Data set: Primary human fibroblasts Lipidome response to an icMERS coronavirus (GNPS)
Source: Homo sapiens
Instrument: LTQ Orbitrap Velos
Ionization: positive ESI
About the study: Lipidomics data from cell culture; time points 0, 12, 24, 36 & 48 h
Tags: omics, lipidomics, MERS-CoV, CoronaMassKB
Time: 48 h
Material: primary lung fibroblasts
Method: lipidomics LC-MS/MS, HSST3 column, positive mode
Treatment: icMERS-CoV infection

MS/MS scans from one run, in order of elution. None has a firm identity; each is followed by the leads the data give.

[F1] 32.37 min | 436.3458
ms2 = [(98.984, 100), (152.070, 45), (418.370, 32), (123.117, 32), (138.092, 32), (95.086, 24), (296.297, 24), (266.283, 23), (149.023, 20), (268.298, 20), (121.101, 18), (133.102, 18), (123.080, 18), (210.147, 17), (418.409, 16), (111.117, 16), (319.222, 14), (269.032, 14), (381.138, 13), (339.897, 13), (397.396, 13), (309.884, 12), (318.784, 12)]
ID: Fragments with one fitting formula: 133.102 C10H13+, 123.117 C9H15+, 121.101 C9H13+, 111.117 C8H15+, 95.086 C7H11+.

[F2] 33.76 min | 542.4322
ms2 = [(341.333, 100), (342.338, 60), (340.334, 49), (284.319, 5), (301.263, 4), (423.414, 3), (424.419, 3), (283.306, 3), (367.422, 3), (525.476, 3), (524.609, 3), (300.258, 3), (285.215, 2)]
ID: Candidate ion formulas, none certain: C31H61NO4P+ (64% of fragment height).

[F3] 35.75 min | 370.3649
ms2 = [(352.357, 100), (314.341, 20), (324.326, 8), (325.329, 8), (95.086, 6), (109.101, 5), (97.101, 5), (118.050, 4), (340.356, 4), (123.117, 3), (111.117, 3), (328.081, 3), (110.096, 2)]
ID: Fragments with one fitting formula: 109.101 C8H13+, 95.086 C7H11+.
